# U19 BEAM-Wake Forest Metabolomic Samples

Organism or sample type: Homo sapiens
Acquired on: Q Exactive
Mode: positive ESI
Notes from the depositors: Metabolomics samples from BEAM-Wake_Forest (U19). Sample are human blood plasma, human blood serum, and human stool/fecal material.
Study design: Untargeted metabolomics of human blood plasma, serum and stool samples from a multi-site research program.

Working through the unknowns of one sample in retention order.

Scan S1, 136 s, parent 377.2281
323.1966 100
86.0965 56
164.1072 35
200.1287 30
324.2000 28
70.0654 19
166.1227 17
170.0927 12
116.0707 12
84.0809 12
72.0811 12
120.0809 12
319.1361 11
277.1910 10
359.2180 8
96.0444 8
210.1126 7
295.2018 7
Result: Ion C17H33N2O7+, likely [M+H]+ of C17H32N2O7; structure open. (p = 0.89).
Annotated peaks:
- 359.2180 = C17H31N2O6+ (H2O lost)
- 323.1966 = C17H27N2O4+ (3 H2O lost)
- 295.2018 = C16H27N2O3+ (CH6O4 lost)
- 277.1910 = C16H25N2O2+ (CH8O5 lost)
- 200.1287 = C10H18NO3+ (C7H15NO4 lost)
- 166.1227 = C10H16NO+
- 164.1072 = C10H14NO+
- 120.0809 = C8H10N+
- 116.0707 = C5H10NO2+
- 96.0444 = C5H6NO+
- 86.0965 = C5H12N+
- 84.0809 = C5H10N+
- 72.0811 = C4H10N+
- 70.0654 = C4H8N+

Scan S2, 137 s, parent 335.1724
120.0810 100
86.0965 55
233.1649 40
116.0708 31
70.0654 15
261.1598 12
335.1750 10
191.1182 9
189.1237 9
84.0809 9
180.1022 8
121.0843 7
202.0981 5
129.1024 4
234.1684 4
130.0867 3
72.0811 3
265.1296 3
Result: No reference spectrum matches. Candidate ion formulas, none certain: C16H23N4O4+ 0.53. The first would be C16H22N4O4 as [M+H]+. Assuming C16H23N4O4+: fragments: 261.1598 C15H21N2O2+, 233.1649 C14H21N2O+, 202.0981 C11H12N3O+, 191.1182 C11H15N2O+, 189.1237 C8H17N2O3+, 180.1022 C10H14NO2+, 129.1024 C6H13N2O+, 120.0810 C8H10N+, 116.0708 C5H10NO2+, 86.0965 C5H12N+, 84.0809 C5H10N+, 70.0654 C4H8N+.

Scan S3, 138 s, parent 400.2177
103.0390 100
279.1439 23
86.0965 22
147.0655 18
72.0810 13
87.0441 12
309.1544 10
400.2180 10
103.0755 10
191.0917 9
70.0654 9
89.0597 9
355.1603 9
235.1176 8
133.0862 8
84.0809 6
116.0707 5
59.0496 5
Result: Best ion formula, uncertain: C16H34NO10+. (p = 0.59).
Annotated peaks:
- 400.2180 = precursor
- 355.1603 = C14H27O10+ (C2H7N lost)
- 309.1544 = C13H25O8+ (C3H9NO2 lost)
- 279.1439 = C12H23O7+ (C4H11NO3 lost)
- 235.1176 = C10H19O6+ (C6H15NO4 lost)
- 191.0917 = C8H15O5+
- 147.0655 = C6H11O4+
- 133.0862 = C6H13O3+
- 103.0755 = C5H11O2+
- 103.0390 = C4H7O3+
- 89.0597 = C4H9O2+
- 87.0441 = C4H7O2+
- 59.0496 = C3H7O+

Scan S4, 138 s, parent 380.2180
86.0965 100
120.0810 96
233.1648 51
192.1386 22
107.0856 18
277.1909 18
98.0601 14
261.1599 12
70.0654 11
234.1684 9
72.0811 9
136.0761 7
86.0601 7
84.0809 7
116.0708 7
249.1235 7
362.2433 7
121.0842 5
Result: [M+H]+ of C19H29N3O5; a weak lead is Leu-Phe-Thr, CC(C)CC(N)C(=O)NC(Cc1ccccc1)C(=O)NC(C(=O)O)C(C)O or something close to it. Class: Polypeptides. (p = 0.52).
Chance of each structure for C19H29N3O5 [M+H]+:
- Ile-Phe-Thr, CCC(C)C(N)C(=O)NC(Cc1ccccc1)C(=O)NC(C(=O)O)C(C)O: 0.22
- Leu-Phe-Thr, CC(C)CC(N)C(=O)NC(Cc1ccccc1)C(=O)NC(C(=O)O)C(C)O: 0.19
- not listed: 0.59
Annotated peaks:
- 277.1909 = C16H25N2O2+ (C3H5NO3 lost)
- 261.1599 = C15H21N2O2+ (C4H9NO3 lost)
- 249.1235 = C13H17N2O3+ (C6H13NO2 lost)
- 233.1648 = C14H21N2O+ (C5H9NO4 lost)
- 192.1386 = C12H18NO+ (C7H12N2O4 lost)
- 136.0761 = C8H10NO+
- 120.0810 = C8H10N+
- 116.0708 = C5H10NO2+
- 107.0856 = C8H11+
- 98.0601 = C5H8NO+
- 86.0965 = C5H12N+
- 86.0601 = C4H8NO+
- 84.0809 = C5H10N+
- 72.0811 = C4H10N+
- 70.0654 = C4H8N+

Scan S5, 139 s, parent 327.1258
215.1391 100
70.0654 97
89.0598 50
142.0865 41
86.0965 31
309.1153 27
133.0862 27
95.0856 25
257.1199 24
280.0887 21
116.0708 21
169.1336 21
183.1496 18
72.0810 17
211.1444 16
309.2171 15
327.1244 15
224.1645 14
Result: Best ion formula, uncertain: C19H20ClN2O+.

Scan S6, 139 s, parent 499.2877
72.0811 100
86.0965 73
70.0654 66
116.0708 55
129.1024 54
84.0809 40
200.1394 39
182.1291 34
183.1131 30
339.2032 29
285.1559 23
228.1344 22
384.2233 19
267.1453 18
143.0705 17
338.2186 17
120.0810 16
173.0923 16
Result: Ion C22H39N6O7+, likely [M+H]+ of C22H38N6O7; structure open. (p = 0.78).
Chance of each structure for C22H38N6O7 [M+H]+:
- CC(C)C(NC(=O)C(N)CCC(N)=O)C(=O)NCC(=O)NC(C(=O)N1CCCC1C(=O)O)C(C)C (in silico): 0.11
- not listed: 0.89
Annotated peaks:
- 339.2032 = C16H27N4O4+ (C6H12N2O3 lost)
- 285.1559 = C12H21N4O4+
- 267.1453 = C12H19N4O3+
- 228.1344 = C10H18N3O3+
- 200.1394 = C9H18N3O2+
- 183.1131 = C9H15N2O2+
- 182.1291 = C9H16N3O+
- 173.0923 = C7H13N2O3+
- 143.0705 = C7H11O3+
- 129.1024 = C6H13N2O+
- 120.0810 = C8H10N+
- 116.0708 = C5H10NO2+
- 86.0965 = C5H12N+
- 84.0809 = C5H10N+
- 72.0811 = C4H10N+
- 70.0654 = C4H8N+

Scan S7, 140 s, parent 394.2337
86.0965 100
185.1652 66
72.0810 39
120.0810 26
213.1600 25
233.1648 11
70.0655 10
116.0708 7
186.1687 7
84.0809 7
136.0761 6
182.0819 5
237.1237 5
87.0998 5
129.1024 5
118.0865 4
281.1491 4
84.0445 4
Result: [M+H]+ of C20H31N3O5; a weak lead is Leu-Val-Tyr, CC(C)CC(N)C(=O)NC(C(=O)NC(Cc1ccc(O)cc1)C(=O)O)C(C)C or something close to it. Class: Polypeptides. (p = 0.52).
Chance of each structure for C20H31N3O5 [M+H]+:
- Leu-Val-Tyr, CC(C)CC(N)C(=O)NC(C(=O)NC(Cc1ccc(O)cc1)C(=O)O)C(C)C: 0.41
- Ile-Val-Tyr, CCC(C)C(N)C(=O)NC(C(=O)NC(Cc1ccc(O)cc1)C(=O)O)C(C)C: 0.12
- not listed: 0.47
Annotated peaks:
- 237.1237 = C12H17N2O3+ (C8H15NO2 lost)
- 233.1648 = C14H21N2O+ (C6H11NO4 lost)
- 213.1600 = C11H21N2O2+ (C9H11NO3 lost)
- 185.1652 = C10H21N2O+
- 182.0819 = C9H12NO3+
- 136.0761 = C8H10NO+
- 129.1024 = C6H13N2O+
- 120.0810 = C8H10N+
- 116.0708 = C5H10NO2+
- 86.0965 = C5H12N+
- 84.0809 = C5H10N+
- 72.0810 = C4H10N+
- 70.0655 = C4H8N+

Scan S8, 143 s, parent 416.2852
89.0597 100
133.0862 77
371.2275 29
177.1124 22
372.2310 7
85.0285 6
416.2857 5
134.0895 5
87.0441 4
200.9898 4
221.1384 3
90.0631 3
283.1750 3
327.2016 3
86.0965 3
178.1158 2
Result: Ion C18H42NO9+, likely [M+NH4]+ of C18H38O9; structure open. Class: Organooxygen compounds. (p = 0.84).
Chance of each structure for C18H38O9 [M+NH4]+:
- 3,6,9,12,15,18,21,24-octaoxahexacosan-1-ol, CCOCCOCCOCCOCCOCCOCCOCCOCCO: 0.41
- not listed: 0.59
Annotated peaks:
- 416.2857 = precursor
- 371.2275 = C16H35O9+ (C2H7N lost)
- 177.1124 = C8H17O4+
- 133.0862 = C6H13O3+
- 89.0597 = C4H9O2+
- 87.0441 = C4H7O2+
- 85.0285 = C4H5O2+

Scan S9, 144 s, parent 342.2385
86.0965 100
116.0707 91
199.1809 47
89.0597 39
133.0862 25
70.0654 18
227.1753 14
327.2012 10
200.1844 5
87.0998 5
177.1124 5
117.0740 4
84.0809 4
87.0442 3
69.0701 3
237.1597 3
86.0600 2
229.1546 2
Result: [M+H]+ of C17H31N3O4; a weak lead is Ile-Ile-Pro, CCC(C)C(N)C(=O)NC(C(=O)N1CCCC1C(=O)O)C(C)CC or something close to it. Class: Carboxylic acids and derivatives. (p = 0.52).
Chance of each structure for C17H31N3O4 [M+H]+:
- Ile-Ile-Pro, CCC(C)C(N)C(=O)NC(C(=O)N1CCCC1C(=O)O)C(C)CC: 0.25
- Ile-Leu-Pro, CCC(C)C(N)C(=O)NC(CC(C)C)C(=O)N1CCCC1C(=O)O: 0.08
- Leu-Ile-Pro, CCC(C)C(NC(=O)C(N)CC(C)C)C(=O)N1CCCC1C(=O)O: 0.05
- Leu-Leu-Pro, CC(C)CC(N)C(=O)NC(CC(C)C)C(=O)N1CCCC1C(=O)O: 0.05
- not listed: 0.57
Annotated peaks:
- 227.1753 = C12H23N2O2+ (C5H9NO2 lost)
- 199.1809 = C11H23N2O+ (C6H9NO3 lost)
- 116.0707 = C5H10NO2+
- 86.0965 = C5H12N+
- 70.0654 = C4H8N+

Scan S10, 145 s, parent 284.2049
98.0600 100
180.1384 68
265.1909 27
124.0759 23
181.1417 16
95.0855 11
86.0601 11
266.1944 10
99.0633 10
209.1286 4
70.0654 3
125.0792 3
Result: Best ion formula, uncertain: C15H27N2O3+. The selected precursor is its M+1 isotope peak. (p = 0.59)

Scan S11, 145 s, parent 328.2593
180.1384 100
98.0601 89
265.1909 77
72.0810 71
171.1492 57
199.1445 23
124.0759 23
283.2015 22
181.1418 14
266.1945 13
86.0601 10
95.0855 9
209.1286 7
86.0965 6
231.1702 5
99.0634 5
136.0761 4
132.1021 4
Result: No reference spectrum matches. Candidate ion formulas, none certain: C17H34N3O3+ 0.53. The first would be C17H33N3O3 as [M+H]+. Assuming C17H34N3O3+: main product ions: 283.2015 C15H27N2O3+, 265.1909 C15H25N2O2+, 231.1702 C11H23N2O3+, 199.1445 C10H19N2O2+, 180.1384 C11H18NO+, 171.1492 C9H19N2O+, 124.0759 C7H10NO+, 98.0601 C5H8NO+, 95.0855 C7H11+, 86.0965 C5H12N+, 86.0601 C4H8NO+, 72.0810 C4H10N+. Losses from the precursor: C2H7N to 283.2015.

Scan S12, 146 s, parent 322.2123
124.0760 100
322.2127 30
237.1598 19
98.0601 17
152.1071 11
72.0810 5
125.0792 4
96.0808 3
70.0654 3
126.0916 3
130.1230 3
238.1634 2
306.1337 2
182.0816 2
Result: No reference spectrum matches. Candidate ion formulas, none certain: C17H28N3O3+ 0.65. Assuming C17H28N3O3+: fragments: 237.1598 C13H21N2O2+, 152.1071 C9H14NO+, 124.0760 C7H10NO+, 98.0601 C5H8NO+, 72.0810 C4H10N+.

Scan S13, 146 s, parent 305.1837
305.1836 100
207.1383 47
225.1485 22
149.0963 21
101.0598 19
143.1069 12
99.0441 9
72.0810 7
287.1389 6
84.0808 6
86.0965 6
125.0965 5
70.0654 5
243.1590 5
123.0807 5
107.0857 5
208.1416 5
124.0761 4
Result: Ion C15H26N2NaO3+, likely [M+Na]+ of C15H26N2O3; structure open. Another ion of the same compound would help confirm this. (p = 0.72).
Annotated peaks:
- 305.1836 = precursor
- 243.1590 = C14H22NNaO+•
- 225.1485 = C13H21O3+ (C2H5N2Na lost)
- 207.1383 = C13H19O2+ (C2H7N2NaO lost)
- 149.0963 = C10H13O+ (C5H13N2NaO2 lost)
- 143.1069 = C8H15O2+ (C7H11N2NaO lost)
- 125.0965 = C8H13O+ (C7H13N2NaO2 lost)
- 124.0761 = C7H10NO+ (C8H16NNaO2 lost)
- 123.0807 = C8H11O+ (C7H15N2NaO2 lost)
- 107.0857 = C8H11+ (C7H15N2NaO3 lost)
- 101.0598 = C5H9O2+
- 99.0441 = C5H7O2+
- 86.0965 = C5H12N+
- 84.0808 = C5H10N+
- 72.0810 = C4H10N+
- 70.0654 = C4H8N+

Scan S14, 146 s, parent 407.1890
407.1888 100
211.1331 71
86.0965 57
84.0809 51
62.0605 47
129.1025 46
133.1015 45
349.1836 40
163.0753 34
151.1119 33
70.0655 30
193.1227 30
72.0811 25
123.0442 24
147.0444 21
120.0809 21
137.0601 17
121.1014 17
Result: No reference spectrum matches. Candidate ion formulas, none certain: C14H27N6O8+ 0.16. By mass alone: 151.1119 C10H15O+, 137.0601 C8H9O2+, 133.1015 C10H13+, 129.1025 C6H13N2O+, 123.0442 C7H7O2+, 121.1014 C9H13+, 120.0809 C8H10N+, 86.0965 C5H12N+, 84.0809 C5H10N+, 72.0811 C4H10N+, 70.0655 C4H8N+, 62.0605 C2H8NO+.

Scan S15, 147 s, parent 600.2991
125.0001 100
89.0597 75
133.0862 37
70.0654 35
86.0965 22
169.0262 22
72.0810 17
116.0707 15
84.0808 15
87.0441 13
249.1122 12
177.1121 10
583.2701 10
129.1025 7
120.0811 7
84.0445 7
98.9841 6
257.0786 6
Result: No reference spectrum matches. Candidate ion formulas, none certain: C27H47NNaO12+ 0.48. By mass alone: 133.0862 C6H13O3+, 129.1025 C6H13N2O+, 120.0811 C8H10N+, 116.0707 C5H10NO2+, 89.0597 C4H9O2+, 87.0441 C4H7O2+, 86.0965 C5H12N+, 84.0808 C5H10N+, 84.0445 C4H6NO+, 72.0810 C4H10N+, 70.0654 C4H8N+.
